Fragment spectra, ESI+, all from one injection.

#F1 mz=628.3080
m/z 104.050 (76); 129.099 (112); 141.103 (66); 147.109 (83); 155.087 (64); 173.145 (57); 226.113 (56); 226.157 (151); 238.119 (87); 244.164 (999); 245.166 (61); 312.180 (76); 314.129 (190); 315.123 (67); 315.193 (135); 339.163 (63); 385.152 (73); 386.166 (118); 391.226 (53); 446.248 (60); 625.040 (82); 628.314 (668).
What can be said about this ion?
Likely formula C27H45N7O8S ([M+H]+, ion C27H46N7O8S+). This scan alone may not settle the call. (p = 0.83). tR 75 s.
Chance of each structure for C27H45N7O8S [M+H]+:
CSCCC(NC(=O)C(C)NC(=O)C1CCC(=O)N1)C(=O)NC(C)C(=O)N1CCCC1C(=O)NC(CCCCN)C(=O)O (in silico): 16%
none of these: 84%
Peak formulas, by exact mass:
104.050 = C7H6N+
141.103 = C7H13N2O+
238.119 = C11H16N3O3+

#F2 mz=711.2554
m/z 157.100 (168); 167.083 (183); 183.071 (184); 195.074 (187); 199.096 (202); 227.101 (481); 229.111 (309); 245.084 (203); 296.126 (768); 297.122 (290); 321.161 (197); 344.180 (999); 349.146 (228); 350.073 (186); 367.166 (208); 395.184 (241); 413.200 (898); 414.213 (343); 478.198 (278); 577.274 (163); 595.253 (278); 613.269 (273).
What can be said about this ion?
Formula candidates: C27H43N4O18+ 0.10. tR 75 s.

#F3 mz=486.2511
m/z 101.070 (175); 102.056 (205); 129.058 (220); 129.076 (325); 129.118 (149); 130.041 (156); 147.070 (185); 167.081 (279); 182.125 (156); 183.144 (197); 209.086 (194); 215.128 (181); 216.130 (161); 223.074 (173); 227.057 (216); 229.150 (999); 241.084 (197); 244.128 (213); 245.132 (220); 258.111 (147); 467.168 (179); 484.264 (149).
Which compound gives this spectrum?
Tentative composition C21H36N5O8+. This scan alone may not settle the call. (p = 0.71). tR 84 s.
Peak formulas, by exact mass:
102.056 = C4H8NO2+
129.076 = C4H9N4O+
130.041 = C7H4N3+
167.081 = C8H11N2O2+
227.057 = C11H7N4O2+
244.128 = C10H18N3O4+

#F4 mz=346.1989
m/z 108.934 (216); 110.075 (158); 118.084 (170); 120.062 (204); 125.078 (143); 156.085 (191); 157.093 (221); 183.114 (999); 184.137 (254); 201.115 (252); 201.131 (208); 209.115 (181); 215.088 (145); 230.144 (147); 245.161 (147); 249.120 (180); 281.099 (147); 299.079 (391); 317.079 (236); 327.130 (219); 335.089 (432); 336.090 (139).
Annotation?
Tentative composition C15H28N3O6+. This scan alone may not settle the call. Some main peaks are unassigned, so the spectrum may be mixed. tR 87 s.

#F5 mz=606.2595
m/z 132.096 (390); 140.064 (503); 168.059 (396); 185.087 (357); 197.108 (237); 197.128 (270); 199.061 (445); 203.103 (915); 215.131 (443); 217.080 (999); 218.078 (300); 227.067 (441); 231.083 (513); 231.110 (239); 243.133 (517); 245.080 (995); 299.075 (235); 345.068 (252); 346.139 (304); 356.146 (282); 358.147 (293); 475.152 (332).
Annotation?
Likely formula C24H39N5O13 ([M+H]+, ion C24H40N5O13+). This scan alone may not settle the call. (p = 0.86). tR 88 s.
Peak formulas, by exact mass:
197.108 = C13H13N2+
197.128 = C10H17N2O2+
203.103 = C8H15N2O4+
218.078 = C7H12N3O5+
227.067 = C9H11N2O5+
243.133 = C11H19N2O4+
346.139 = C12H20N5O7+
356.146 = C15H22N3O7+
475.152 = C19H27N2O12+

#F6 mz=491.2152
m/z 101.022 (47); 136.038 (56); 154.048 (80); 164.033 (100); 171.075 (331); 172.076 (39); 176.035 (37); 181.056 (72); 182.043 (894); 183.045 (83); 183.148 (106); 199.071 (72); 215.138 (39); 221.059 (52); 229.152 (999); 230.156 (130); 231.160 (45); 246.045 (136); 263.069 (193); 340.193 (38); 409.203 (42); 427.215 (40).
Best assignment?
Likely formula C20H34N4O8S ([M+H]+, ion C20H35N4O8S+). (p = 0.97). tR 90 s.
Peak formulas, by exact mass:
171.075 = C7H11N2O3+
183.148 = C10H19N2O+
199.071 = C8H11N2O4+
246.045 = C9H12NO5S+

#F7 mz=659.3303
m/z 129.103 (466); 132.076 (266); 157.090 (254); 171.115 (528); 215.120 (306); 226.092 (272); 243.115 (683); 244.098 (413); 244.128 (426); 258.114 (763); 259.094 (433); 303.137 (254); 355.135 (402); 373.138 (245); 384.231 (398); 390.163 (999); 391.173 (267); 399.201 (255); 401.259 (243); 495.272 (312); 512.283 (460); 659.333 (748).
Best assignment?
Tentative composition C27H47N8O11+. This scan alone may not settle the call. (p = 0.64). tR 93 s.
Peak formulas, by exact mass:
129.103 = C6H13N2O+
132.076 = C4H10N3O2+
244.098 = C14H14NO3+
244.128 = C10H18N3O4+
373.138 = C14H21N4O8+
384.231 = C22H30N3O3+
390.163 = C14H24N5O8+
659.333 = precursor

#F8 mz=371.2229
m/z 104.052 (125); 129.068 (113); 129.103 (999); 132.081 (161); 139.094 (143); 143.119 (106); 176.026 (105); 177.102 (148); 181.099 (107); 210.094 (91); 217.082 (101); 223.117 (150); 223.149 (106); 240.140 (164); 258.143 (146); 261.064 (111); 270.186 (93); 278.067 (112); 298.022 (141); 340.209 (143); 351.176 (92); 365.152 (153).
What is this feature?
By mass alone: 143.119 C7H15N2O+, 132.081 C9H10N+. tR 108 s.

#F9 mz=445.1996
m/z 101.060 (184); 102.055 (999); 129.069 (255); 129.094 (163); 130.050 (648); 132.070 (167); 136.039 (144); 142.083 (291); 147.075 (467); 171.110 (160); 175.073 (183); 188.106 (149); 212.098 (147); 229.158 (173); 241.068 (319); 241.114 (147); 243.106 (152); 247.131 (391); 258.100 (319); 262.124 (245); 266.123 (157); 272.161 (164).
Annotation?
By mass alone: 147.075 C5H11N2O3+, 130.050 C5H8NO3+, 102.055 C4H8NO2+. Formula candidates: C20H33N2O7S+ 0.11. tR 125 s.

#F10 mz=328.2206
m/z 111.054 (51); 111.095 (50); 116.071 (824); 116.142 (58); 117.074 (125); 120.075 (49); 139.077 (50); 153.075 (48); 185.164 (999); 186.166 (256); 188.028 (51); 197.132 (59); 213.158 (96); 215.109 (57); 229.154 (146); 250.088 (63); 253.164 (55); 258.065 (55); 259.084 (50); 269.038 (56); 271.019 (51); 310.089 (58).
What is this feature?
Tentative composition C16H30N3O4+. Class: Carboxylic acids and derivatives. (p = 0.65). tR 129 s.
Chance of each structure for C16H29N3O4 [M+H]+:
Ile-Val-Pro, CCC(C)C(N)C(=O)NC(C(=O)N1CCCC1C(=O)O)C(C)C: 21%
Val-Ile-Pro, CCC(C)C(NC(=O)C(N)C(C)C)C(=O)N1CCCC1C(=O)O: 15%
Leu-Val-Pro, CC(C)CC(N)C(=O)NC(C(=O)N1CCCC1C(=O)O)C(C)C: 10%
Val-Leu-Pro, CC(C)CC(NC(=O)C(N)C(C)C)C(=O)N1CCCC1C(=O)O: 8%
none of these: 46%
Peak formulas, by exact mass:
111.054 = C5H7N2O+
116.071 = C5H10NO2+
185.164 = C10H21N2O+
197.132 = C15H17+
213.158 = C11H21N2O2+
229.154 = C11H21N2O3+

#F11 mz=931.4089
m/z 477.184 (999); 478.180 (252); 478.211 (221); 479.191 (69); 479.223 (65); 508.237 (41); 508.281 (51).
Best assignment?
Tentative composition C40H60N8NaO16+. Another ion of the same compound would help confirm this. (p = 0.59). tR 134 s.

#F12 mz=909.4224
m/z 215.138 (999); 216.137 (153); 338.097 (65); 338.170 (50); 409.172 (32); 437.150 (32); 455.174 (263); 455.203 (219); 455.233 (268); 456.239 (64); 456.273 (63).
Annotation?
Tentative composition C40H61N8O16+. This scan alone may not settle the call. (p = 0.79). tR 136 s.
Chance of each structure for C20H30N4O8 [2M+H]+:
CC(C)C(NC(=O)C1CCCN1C(=O)C(CCC(=O)O)NC(=O)C1CCC(=O)N1)C(=O)O (in silico): 12%
none of these: 88%

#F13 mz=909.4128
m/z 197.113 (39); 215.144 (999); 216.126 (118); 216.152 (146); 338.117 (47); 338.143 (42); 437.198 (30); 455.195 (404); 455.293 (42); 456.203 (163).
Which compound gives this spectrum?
Tentative composition C40H61N8O16+. This scan alone may not settle the call. (p = 0.77). tR 137 s.
Chance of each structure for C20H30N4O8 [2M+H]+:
CC(C)C(NC(=O)C1CCCN1C(=O)C(CCC(=O)O)NC(=O)C1CCC(=O)N1)C(=O)O (in silico): 12%
none of these: 88%
Peak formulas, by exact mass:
215.144 = C15H19O+

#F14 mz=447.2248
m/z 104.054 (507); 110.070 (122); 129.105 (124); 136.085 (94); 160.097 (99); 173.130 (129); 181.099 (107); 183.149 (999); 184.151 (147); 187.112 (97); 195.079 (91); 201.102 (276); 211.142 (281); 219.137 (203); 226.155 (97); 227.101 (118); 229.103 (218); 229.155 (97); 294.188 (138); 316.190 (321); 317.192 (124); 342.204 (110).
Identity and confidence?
Likely formula C19H34N4O6S ([M+H]+, ion C19H35N4O6S+). This scan alone may not settle the call. (p = 0.89). tR 141 s.
Peak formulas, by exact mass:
104.054 = C4H10NS+
110.070 = C5H8N3+
160.097 = C7H14NO3+
181.099 = C6H17N2O2S+
183.149 = C10H19N2O+
187.112 = C13H15O+
201.102 = C12H13N2O+
211.142 = C6H19N4O4+
226.155 = C11H20N3O2+
229.155 = C11H21N2O3+
294.188 = C17H28NOS+

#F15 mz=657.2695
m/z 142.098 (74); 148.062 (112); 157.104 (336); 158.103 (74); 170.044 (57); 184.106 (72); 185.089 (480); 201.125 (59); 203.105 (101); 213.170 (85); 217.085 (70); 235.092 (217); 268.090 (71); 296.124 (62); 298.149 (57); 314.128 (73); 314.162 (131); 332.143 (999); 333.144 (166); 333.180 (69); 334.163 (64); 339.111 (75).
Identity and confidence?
Likely formula C27H40N6O13 ([M+H]+, ion C27H41N6O13+). This scan alone may not settle the call. (p = 0.84). tR 143 s.
Chance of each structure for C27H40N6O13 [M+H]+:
CC(C)C(NC(=O)C(CC(=O)O)NC(=O)C1CCC(=O)N1)C(=O)N1CCCC1C(=O)NC(CO)C(=O)NC(CCC(=O)O)C(=O)O (in silico): 18%
none of these: 82%
Peak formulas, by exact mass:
142.098 = C6H12N3O+
148.062 = C6H6N5+
158.103 = C5H12N5O+
201.125 = C9H17N2O3+
203.105 = C9H11N6+
213.170 = C10H21N4O+
268.090 = C6H14N5O7+
296.124 = C13H18N3O5+
314.128 = C20H16N3O+

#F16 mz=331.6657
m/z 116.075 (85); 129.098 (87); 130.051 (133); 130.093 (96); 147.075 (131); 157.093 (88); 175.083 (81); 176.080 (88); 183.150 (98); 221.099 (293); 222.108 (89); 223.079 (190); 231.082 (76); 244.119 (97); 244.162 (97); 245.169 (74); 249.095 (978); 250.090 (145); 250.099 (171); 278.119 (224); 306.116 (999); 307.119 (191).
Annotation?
No annotation. tR 146 s.

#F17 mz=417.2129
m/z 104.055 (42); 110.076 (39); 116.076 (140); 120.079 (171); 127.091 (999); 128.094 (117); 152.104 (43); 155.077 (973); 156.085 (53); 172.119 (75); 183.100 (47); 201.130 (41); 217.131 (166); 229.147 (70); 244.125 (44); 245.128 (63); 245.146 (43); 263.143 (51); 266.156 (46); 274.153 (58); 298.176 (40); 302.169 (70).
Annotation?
Likely formula C21H28N4O5 ([M+H]+, ion C21H29N4O5+). (p = 0.94). tR 177 s.
Chance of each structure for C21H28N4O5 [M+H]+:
NCC(=O)N1CCCC1C(=O)NC(Cc1ccccc1)C(=O)N1CCCC1C(=O)O (in silico): 18%
none of these: 82%
Peak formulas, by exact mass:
152.104 = C4H14N3O3+
245.128 = C14H17N2O2+
263.143 = C19H19O+
266.156 = C18H20NO+
302.169 = C13H24N3O5+

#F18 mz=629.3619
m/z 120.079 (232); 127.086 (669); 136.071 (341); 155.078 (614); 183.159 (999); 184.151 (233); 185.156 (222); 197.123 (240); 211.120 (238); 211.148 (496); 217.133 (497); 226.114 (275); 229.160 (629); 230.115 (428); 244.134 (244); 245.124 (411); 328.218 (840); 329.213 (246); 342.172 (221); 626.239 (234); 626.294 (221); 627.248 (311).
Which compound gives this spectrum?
Likely formula C32H48N6O7 ([M+H]+, ion C32H49N6O7+). Class: Polypeptides. This scan alone may not settle the call. (p = 0.88). tR 223 s.
Chance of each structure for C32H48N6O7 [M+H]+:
CCC(C)C(NC(=O)C1CCCN1C(=O)C(Cc1ccccc1)NC(=O)C1CCCN1C(=O)CN)C(=O)NC(C(=O)O)C(C)C: 27%
CC(C)CC(NC(=O)C1CCCN1C(=O)C(Cc1ccccc1)NC(=O)C1CCCN1C(=O)CN)C(=O)NC(C(=O)O)C(C)C (in silico): 3%
none of these: 70%
Peak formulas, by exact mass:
127.086 = C6H11N2O+
211.120 = C9H15N4O2+
211.148 = C16H19+
217.133 = C13H17N2O+
226.114 = C5H16N5O5+
229.160 = C16H21O+
230.115 = C9H16N3O4+
244.134 = C15H18NO2+
245.124 = C9H17N4O4+
328.218 = C11H30N5O6+

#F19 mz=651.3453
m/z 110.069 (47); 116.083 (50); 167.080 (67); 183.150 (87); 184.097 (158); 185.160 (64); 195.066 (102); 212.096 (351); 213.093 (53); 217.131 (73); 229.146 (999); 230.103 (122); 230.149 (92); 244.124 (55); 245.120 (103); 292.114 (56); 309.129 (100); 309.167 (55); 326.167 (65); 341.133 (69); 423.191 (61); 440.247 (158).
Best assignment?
Likely formula C32H48N6O7 ([M+Na]+, ion C32H48N6NaO7+). Another ion of the same compound would help confirm this. (p = 0.74). tR 224 s.
Peak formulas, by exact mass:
110.069 = C3H9N3Na+
167.080 = C6H12N2NaO2+
183.150 = C10H19N2O+
184.097 = C9H14NO3+
229.146 = C13H17N4+
244.124 = C5H18N5O6+

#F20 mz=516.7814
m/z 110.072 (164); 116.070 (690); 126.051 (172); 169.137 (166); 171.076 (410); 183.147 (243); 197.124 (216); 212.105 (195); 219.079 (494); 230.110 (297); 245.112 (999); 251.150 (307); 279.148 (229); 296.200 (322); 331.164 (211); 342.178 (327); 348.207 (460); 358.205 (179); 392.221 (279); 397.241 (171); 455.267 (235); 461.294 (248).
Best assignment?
By mass alone: 116.070 C5H10NO2+. tR 234 s.

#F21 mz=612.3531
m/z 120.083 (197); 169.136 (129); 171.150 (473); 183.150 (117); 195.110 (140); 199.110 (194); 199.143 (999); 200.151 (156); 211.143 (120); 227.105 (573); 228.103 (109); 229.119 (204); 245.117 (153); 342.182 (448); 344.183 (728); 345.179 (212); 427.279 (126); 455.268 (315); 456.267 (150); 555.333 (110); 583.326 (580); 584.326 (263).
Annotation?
Losses from the precursor: C2H4 to 584.326. By mass alone: 171.150 C9H19N2O+. tR 241 s.

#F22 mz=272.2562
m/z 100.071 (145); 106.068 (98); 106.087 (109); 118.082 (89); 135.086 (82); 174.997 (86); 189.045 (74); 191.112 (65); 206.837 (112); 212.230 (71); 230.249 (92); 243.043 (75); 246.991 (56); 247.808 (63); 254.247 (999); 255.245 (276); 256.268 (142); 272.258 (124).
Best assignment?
Likely formula C16H33NO2 ([M+H]+, ion C16H34NO2+). This scan alone may not settle the call. (p = 0.72). tR 303 s.
Peak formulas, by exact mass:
106.087 = C4H12NO2+
230.249 = C14H32NO+
254.247 = C16H32NO+
272.258 = precursor

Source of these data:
Species: Vibrio mediterranei
Mass spectrometer: maXis
Study design: Oculina patagonica corals and the pathogens Vibrio mediterranei and Vibrio coralliilyticus were studied alone and together, in petri-dish cultures and in coral experiments at 20 and 28 °C. Corals were uninfected, infected, or exposed to vibrios enclosed in dialysis membranes. The aim was to see how Vibrio competition changes coral metabolomes.
Sample metadata: method: C18 reversed phase, ESI positive, maXis Q-TOF; setting: 28 °C; treatment: monoculture; material: bacterial culture
Title: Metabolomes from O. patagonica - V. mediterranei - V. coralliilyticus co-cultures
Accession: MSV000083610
